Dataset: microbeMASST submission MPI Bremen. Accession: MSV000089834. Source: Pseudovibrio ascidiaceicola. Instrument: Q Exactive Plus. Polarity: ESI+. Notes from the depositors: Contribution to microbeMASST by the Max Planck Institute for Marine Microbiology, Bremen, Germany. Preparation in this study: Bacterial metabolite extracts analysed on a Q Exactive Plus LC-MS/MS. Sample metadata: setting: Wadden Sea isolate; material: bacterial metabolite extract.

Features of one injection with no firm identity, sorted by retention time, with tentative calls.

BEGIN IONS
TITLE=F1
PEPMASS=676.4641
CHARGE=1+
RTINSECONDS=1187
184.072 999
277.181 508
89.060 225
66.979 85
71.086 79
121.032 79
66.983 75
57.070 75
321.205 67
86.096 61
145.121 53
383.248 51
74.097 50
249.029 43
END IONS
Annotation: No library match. No confident formula. Small ions: 89.060 C4H9O2+, 86.096 C5H12N+, 71.086 C5H11+, 57.070 C4H9+.

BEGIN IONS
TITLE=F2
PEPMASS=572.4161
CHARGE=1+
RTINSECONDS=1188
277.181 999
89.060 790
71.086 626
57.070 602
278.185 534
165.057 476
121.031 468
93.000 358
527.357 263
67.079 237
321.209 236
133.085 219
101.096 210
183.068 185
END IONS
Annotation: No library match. No confident formula. Small ions: 133.085 C6H13O3+, 101.096 C6H13O+, 89.060 C4H9O2+, 71.086 C5H11+, 57.070 C4H9+.

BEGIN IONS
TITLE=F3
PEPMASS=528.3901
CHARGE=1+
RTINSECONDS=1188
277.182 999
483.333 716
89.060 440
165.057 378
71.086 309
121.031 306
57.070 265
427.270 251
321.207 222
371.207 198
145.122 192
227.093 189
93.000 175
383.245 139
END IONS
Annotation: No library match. No confident formula. Neutral losses: C2H7N to 483.333. Small ions: 89.060 C4H9O2+, 71.086 C5H11+, 57.070 C4H9+.

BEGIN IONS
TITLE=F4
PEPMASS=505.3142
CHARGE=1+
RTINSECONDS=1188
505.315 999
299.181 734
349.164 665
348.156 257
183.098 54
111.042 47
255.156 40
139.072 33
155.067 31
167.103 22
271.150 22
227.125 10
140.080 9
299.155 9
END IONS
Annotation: Ion formula probably C24H50NaO7S+.
Peak assignments: 111.042 C4H8NaO2+; 139.072 C6H12NaO2+; 155.067 C6H12NaO3+; 183.098 C8H16NaO3+; 255.156 C12H24NaO4+; 299.181 C14H28NaO5+; 349.164 C14H30NaO6S+; 505.315 precursor

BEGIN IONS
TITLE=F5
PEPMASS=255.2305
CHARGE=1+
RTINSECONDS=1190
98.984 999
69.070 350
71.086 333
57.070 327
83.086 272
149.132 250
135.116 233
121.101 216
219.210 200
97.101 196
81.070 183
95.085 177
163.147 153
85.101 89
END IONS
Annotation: Ion formula C16H31O2+; adduct and structure open. Likely class: Fatty Acyls.
Peak assignments: 57.070 C4H9+; 69.070 C5H9+; 71.086 C5H11+; 81.070 C6H9+; 83.086 C6H11+; 85.101 C6H13+; 95.085 C7H11+; 97.101 C7H13+; 121.101 C9H13+; 135.116 C10H15+; 219.210 C16H27+ (loss of 2 H2O)

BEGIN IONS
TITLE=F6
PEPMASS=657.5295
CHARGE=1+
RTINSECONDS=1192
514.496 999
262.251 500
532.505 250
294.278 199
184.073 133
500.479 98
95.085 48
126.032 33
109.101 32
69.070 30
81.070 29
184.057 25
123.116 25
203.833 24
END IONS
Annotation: Ion formula probably C37H74N2O5P+.
Ranked candidates for C37H73N2O5P [M+H]+: CCCCCCCCCC=CCCC=CC(O)C(COP(=O)(O)CCN)NC(=O)CCCCCCCCCCCCCCCC (in silico) 0.16; not listed 0.84
Peak assignments: 95.085 C7H11+; 184.073 C5H15NO4P+; 294.278 C19H36NO+; 514.496 C35H64NO+

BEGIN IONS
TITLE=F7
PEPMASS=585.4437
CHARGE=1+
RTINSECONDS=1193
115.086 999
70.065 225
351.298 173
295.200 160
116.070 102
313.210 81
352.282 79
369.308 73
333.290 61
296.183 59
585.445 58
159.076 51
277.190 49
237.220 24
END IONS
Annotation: Ion C32H61N2O7+, likely [M+H]+ of C32H60N2O7; structure open. Likely class: Carboxylic acids and derivatives.
Peak assignments: 70.065 C4H8N+; 115.086 C5H11N2O+; 116.070 C5H10NO2+; 159.076 C6H11N2O3+; 277.190 C16H25N2O2+; 295.200 C16H27N2O3+; 313.210 C16H29N2O4+; 333.290 C21H37N2O+; 585.445 precursor

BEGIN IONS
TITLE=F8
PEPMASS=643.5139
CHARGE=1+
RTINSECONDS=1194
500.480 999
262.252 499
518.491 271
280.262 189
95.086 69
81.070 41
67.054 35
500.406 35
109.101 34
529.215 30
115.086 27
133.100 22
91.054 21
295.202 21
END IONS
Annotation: Tentatively CCCCCCCCCC=CCCC=CC(O)C(COP(=O)(O)CCN)NC(=O)CCCCCCCCCCCCCCC or a related isomer (C36H71N2O5P, [M+H]+). Likely class: Sphingolipids.
Ranked candidates for C36H71N2O5P [M+H]+: CCCCCCCCCC=CCCC=CC(O)C(COP(=O)(O)CCN)NC(=O)CCCCCCCCCCCCCCC 0.31; not listed 0.69
Peak assignments: 81.070 C6H9+; 95.086 C7H11+; 262.252 C18H32N+; 280.262 C18H34NO+; 500.480 C34H62NO+; 518.491 C34H64NO2+
